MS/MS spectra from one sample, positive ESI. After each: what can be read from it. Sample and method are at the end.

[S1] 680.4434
81.070 7 C6H9+
87.044 16 C4H7O2+
89.060 100 C4H9O2+
99.081 18 C6H11O+
113.096 5 C7H13O+
131.070 4
133.086 78 C6H13O3+
143.107 9 C8H15O2+
177.112 16 C8H17O4+
187.133 5 C10H19O3+
231.159 5 C12H23O4+
Result: Tentatively OCCOCCOCCOCCOCCOCCOCCCCOCCOCCOCCOCCOCCOCCOCCO or a related isomer (C30H62O15, [M+NH4]+). RT = 5.8 min.
Chance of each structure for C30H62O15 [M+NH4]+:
CCOCCOCCOCCOCCOCCOCCOCCOCCOCCOCCOCCOCCOCCOCCO (0.30)
OCCOCCOCCOCCOCCOCCOCCCCOCCOCCOCCOCCOCCOCCOCCO (0.17)
something else (0.53)

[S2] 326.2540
99.080 4
115.075 7 C6H11O2+
117.091 100 C6H13O2+
175.133 32 C9H19O3+
193.143 9 C9H21O4+
233.175 5 C12H25O4+
251.186 4 C12H27O5+
309.134 3
309.228 47 C15H33O6+
Result: Tentatively PPG (5), CC(O)COC(C)COC(C)COC(C)COC(C)CO or a related isomer (C15H32O6, [M+NH4]+). RT = 5.5 min.
Chance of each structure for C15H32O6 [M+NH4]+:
PPG (5), CC(O)COC(C)COC(C)COC(C)COC(C)CO (0.33)
OCCCOCCCOCCCOCCCOCCCO (0.22)
CC(O)COCC(C)OCC(C)OCC(C)OCC(C)O (in silico) (0.06)
CC(O)COC(C)COCC(C)OCC(C)OCC(C)O (0.04)
CC(O)COCC(C)OC(C)COCC(C)OC(C)CO (0.03)
something else (0.32)

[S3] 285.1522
91.054 63 C7H7+
93.070 40 C7H9+
95.086 32 C7H11+
97.065 25 C6H9O+
107.086 30 C8H11+
109.065 25 C7H9O+
119.086 38 C9H11+
121.101 43
123.080 32 C8H11O+
133.101 44 C10H13+
137.133 24 C10H17+
139.075 44 C8H11O2+
145.101 34 C11H13+
147.117 28 C11H15+
163.112 32 C11H15O+
165.090 28 C10H13O2+
173.133 21 C13H17+
195.138 32 C12H19O2+
197.063 42 C10H13O2S+
217.159 21 C15H21O+
267.139 48
285.151 100 C15H25O3S+ precursor
Result: Likely formula C15H24O3S ([M+H]+, ion C15H25O3S+). This scan alone may not settle the call. RT = 6.3 min

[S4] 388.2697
95.049 38 C6H7O+
99.044 34 C5H7O2+
107.086 39 C8H11+
109.065 39 C7H9O+
121.101 32
123.081 32 C8H11O+
149.097 34 C10H13O+
153.091 46 C9H13O2+
233.117 35
251.128 29
263.164 34
289.144 31
289.180 50 C18H25O3+
307.154 40
307.191 67 C18H27O4+
317.138 30
325.201 100 C18H29O5+
335.149 67
335.186 38
353.122 30
353.160 69
388.272 82 C20H38NO6+ precursor
Result: Ion formula probably C20H38NO6+. This scan alone may not settle the call. RT = 5.5 min

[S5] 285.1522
93.070 29 C7H9+
95.086 44 C7H11+
97.065 35 C6H9O+
105.070 24 C8H9+
107.086 35 C8H11+
109.065 23 C7H9O+
109.101 75 C8H13+
119.086 28 C9H11+
121.101 32
123.081 42 C8H11O+
133.101 37 C10H13+
137.096 22 C9H13O+
141.091 53 C8H13O2+
145.101 35 C11H13+
147.117 41 C11H15+
159.117 23 C12H15+
163.112 23 C11H15O+
173.133 23 C13H17+
189.127 22 C13H17O+
217.159 38 C15H21O+
267.140 63
285.152 100 C15H25O3S+ precursor
Result: Likely formula C15H24O3S ([M+H]+, ion C15H25O3S+). This scan alone may not settle the call. RT = 6.5 min

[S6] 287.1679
81.070 25 C6H9+
93.070 30 C7H9+
95.086 32 C7H11+
98.096 25
107.086 46 C8H11+
109.101 37 C8H13+
119.086 28 C9H11+
121.101 41
123.117 47 C9H15+
125.096 48 C8H13O+
133.101 26 C10H13+
143.107 56 C8H15O2+
147.117 35 C11H15+
149.133 44 C11H17+
159.117 27 C12H15+
161.133 37 C12H17+
201.164 36 C15H21+
229.174 27
242.175 61
243.159 97
269.157 65 C15H25O2S+
287.167 100 C15H27O3S+ precursor
Result: Likely formula C15H26O3S ([M+H]+, ion C15H27O3S+). RT = 6.4 min

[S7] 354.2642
98.097 16 C6H12N+
101.060 11 C5H9O2+
116.107 32 C6H14NO+
137.096 3
177.128 46 C12H17O+
178.144 100 C8H20NO3+
319.155 4
337.165 4
354.265 26 C20H36NO4+ precursor
Result: Likely formula C20H35NO4 ([M+H]+, ion C20H36NO4+). RT = 6.6 min

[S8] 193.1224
91.054 22 C7H7+
93.070 39 C7H9+
95.086 20 C7H11+
105.070 55 C8H9+
107.086 52 C8H11+
109.065 23 C7H9O+
119.086 43 C9H11+
120.053 19
123.044 17 C7H7O2+
123.081 18 C8H11O+
133.065 62 C9H9O+
133.101 84 C10H13+
135.081 76 C9H11O+
147.081 33 C10H11O+
147.117 78 C11H15+
151.076 23 C9H11O2+
151.112 60 C10H15O+
157.101 32 C12H13+
161.060 20
175.076 98
175.112 76 C12H15O+
193.123 100 C12H17O2+ precursor
Result: Ion formula C12H17O2+; adduct and structure open. RT = 6.6 min

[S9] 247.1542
107.086 10 C8H11+
108.089 16
113.060 100 C6H9O2+
123.117 13 C9H15+
124.087 9
124.120 32
131.070 20 C6H11O3+
152.115 5
170.126 3
Result: Likely formula C12H22O5 ([M+H]+, ion C12H23O5+). RT = 6.0 min

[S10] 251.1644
93.070 37 C7H9+
95.086 19 C7H11+
99.044 68 C5H7O2+
105.070 22 C8H9+
107.086 28 C8H11+
109.065 34 C7H9O+
111.080 20 C7H11O+
123.080 50 C8H11O+
133.101 46 C10H13+
135.081 28 C9H11O+
145.101 26 C11H13+
149.096 24 C10H13O+
151.112 29 C10H15O+
157.101 23 C12H13+
169.122 26 C10H17O2+
173.133 27 C13H17+
175.112 45 C12H15O+
191.143 26 C13H19O+
215.143 29 C15H19O+
233.154 70 C15H21O2+
236.123 100
251.165 47 C15H23O3+ precursor
Result: Likely formula C15H22O3 ([M+H]+, ion C15H23O3+). RT = 6.6 min

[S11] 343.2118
95.086 17 C7H11+
107.086 40 C8H11+
108.089 17
123.081 25 C8H11O+
137.133 47 C10H17+
147.081 26 C10H11O+
163.112 16 C11H15O+
165.091 100 C10H13O2+
179.107 15 C11H15O2+
193.086 69
195.065 26
203.143 33
205.122 38
211.097 86 C11H15O4+
217.159 15 C15H21O+
221.154 17 C14H21O2+
227.128 25 C12H19O4+
233.117 24
245.154 15 C16H21O2+
249.149 24 C15H21O3+
251.128 40
267.159 30 C15H23O4+
Result: Likely formula C18H30O6 ([M+H]+, ion C18H31O6+). RT = 5.9 min

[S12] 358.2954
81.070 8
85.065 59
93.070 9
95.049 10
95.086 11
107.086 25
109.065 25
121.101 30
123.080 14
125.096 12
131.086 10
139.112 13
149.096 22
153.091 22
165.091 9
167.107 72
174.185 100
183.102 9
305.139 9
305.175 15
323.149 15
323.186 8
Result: Candidate ion formulas, none certain: C20H40NO4+ (88% of fragment height). Under C20H40NO4+: fragment formulas: 183.102 C10H15O3+, 174.185 C10H24NO+, 167.107 C10H15O2+, 165.091 C10H13O2+, 153.091 C9H13O2+, 149.096 C10H13O+, 139.112 C9H15O+, 131.086 C10H11+, 125.096 C8H13O+, 123.080 C8H11O+, 109.065 C7H9O+, 107.086 C8H11+, 95.086 C7H11+, 95.049 C6H7O+, 93.070 C7H9+, 85.065 C5H9O+, 81.070 C6H9+. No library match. RT = 5.8 min

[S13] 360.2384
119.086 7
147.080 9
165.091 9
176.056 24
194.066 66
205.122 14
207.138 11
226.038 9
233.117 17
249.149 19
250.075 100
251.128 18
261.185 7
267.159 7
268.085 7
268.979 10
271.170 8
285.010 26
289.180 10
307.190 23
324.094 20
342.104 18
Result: Reads as calcium adduct ion (CaC13H37N4O3Na+). RT = 5.3 min

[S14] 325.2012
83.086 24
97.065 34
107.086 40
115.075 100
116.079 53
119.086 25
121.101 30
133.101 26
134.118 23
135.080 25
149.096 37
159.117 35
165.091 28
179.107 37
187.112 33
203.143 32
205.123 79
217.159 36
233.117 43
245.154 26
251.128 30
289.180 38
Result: Neutral losses: 2 H2O to 289.180. Low-mass fragments fit 165.091 C10H13O2+, 159.117 C12H15+, 149.096 C10H13O+, 135.080 C9H11O+, 134.118 C6H16NO2+, 133.101 C10H13+, 119.086 C9H11+, 115.075 C6H11O2+, 107.086 C8H11+, 97.065 C6H9O+, 83.086 C6H11+. No formula scored well. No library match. RT = 5.7 min

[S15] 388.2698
93.070 33 C7H9+
95.049 42 C6H7O+
95.086 33 C7H11+
97.065 39 C6H9O+
99.044 34 C5H7O2+
107.086 36 C8H11+
109.065 45 C7H9O+
123.081 32 C8H11O+
153.091 52 C9H13O2+
165.091 36 C10H13O2+
179.107 33 C11H15O2+
205.122 45 C13H17O2+
233.117 38
235.169 35
261.185 34 C17H25O2+
263.164 32
289.180 47 C18H25O3+
307.154 32
307.191 100 C18H27O4+
325.202 95 C18H29O5+
335.149 39
353.159 36
Result: Ion formula probably C20H38NO6+. RT = 5.7 min

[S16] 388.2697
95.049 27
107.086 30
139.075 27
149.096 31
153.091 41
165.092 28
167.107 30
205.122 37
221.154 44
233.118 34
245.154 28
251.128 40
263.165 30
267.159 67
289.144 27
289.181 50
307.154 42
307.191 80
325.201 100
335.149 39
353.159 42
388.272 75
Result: Low-mass fragments fit 165.092 C10H13O2+, 153.091 C9H13O2+, 149.096 C10H13O+, 139.075 C8H11O2+, 107.086 C8H11+, 95.049 C6H7O+. Candidate ion formulas, none certain: C20H38NO6+ (55% of fragment height). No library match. RT = 5.5 min

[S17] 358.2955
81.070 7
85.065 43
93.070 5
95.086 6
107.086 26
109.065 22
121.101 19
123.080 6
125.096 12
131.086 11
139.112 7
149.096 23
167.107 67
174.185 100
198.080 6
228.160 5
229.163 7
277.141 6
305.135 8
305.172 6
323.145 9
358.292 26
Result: Candidate ion formulas, none certain: C20H40NO4+ (80% of fragment height). Under C20H40NO4+: main product ions: 228.160 C12H22NO3+, 174.185 C10H24NO+, 167.107 C10H15O2+, 149.096 C10H13O+, 139.112 C9H15O+, 131.086 C10H11+, 125.096 C8H13O+, 123.080 C8H11O+, 109.065 C7H9O+, 107.086 C8H11+, 95.086 C7H11+, 93.070 C7H9+, 85.065 C5H9O+, 81.070 C6H9+. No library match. RT = 5.2 min

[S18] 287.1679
93.070 13 C7H9+
95.086 14 C7H11+
105.070 11 C8H9+
107.086 20 C8H11+
109.065 12 C7H9O+
109.101 12 C8H13+
119.086 17 C9H11+
121.101 18
125.096 11 C8H13O+
133.101 22 C10H13+
145.101 16 C11H13+
147.117 64 C11H15+
159.117 26 C12H15+
165.073 17
173.133 20 C13H17+
175.148 19 C13H19+
201.164 42 C15H21+
202.172 12 C15H22+•
219.175 25 C15H23O+
251.146 19 C15H23OS+
269.157 100 C15H25O2S+
287.168 33 C15H27O3S+ precursor
Result: Likely formula C15H26O3S ([M+H]+, ion C15H27O3S+). RT = 6.1 min

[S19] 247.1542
107.086 5 C8H11+
108.089 9
113.060 100 C6H9O2+
123.117 7 C9H15+
124.087 5
124.120 16
126.091 3
131.070 12 C6H11O3+
Result: Likely formula C12H22O5 ([M+H]+, ion C12H23O5+). RT = 6.1 min

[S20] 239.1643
93.070 17 C7H9+
95.049 17 C6H7O+
95.086 19 C7H11+
105.070 40 C8H9+
107.086 22 C8H11+
111.081 20 C7H11O+
119.086 30 C9H11+
121.101 20
133.101 40 C10H13+
137.096 21 C9H13O+
145.101 33 C11H13+
157.101 22 C12H13+
159.117 72 C12H15+
161.096 19 C11H13O+
161.133 81 C12H17+
163.112 18 C11H15O+
175.112 34 C12H15O+
179.107 22 C11H15O2+
179.143 34 C12H19O+
185.133 28 C14H17+
203.143 100 C14H19O+
221.154 90 C14H21O2+
Result: Likely formula C14H22O3 ([M+H]+, ion C14H23O3+). RT = 6.4 min

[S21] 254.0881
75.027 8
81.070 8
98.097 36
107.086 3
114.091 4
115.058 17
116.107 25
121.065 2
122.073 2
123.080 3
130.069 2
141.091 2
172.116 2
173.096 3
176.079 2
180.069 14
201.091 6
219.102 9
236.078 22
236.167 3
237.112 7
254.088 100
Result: Neutral losses: H2O to 236.078. Low-mass fragments fit 123.080 C8H11O+, 121.065 C8H9O+. Candidate ion formulas, none certain: C9H20NO3S2+ (73% of fragment height). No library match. RT = 5.6 min

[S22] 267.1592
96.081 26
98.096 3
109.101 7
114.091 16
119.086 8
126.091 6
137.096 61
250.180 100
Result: Likely formula C15H22O4 ([M+H]+, ion C15H23O4+). Much of the strong signal is not assigned to this ion. RT = 6.7 min

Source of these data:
Source given for the study: environmental samples
Mass spectrometer: Q Exactive
Study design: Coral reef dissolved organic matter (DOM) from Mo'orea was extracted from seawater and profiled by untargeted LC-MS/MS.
Material: seawater DOM (PPL extract)
Setting: coral reef, Mo'orea
Method: Q Exactive LC-MS/MS, PPL extract
Data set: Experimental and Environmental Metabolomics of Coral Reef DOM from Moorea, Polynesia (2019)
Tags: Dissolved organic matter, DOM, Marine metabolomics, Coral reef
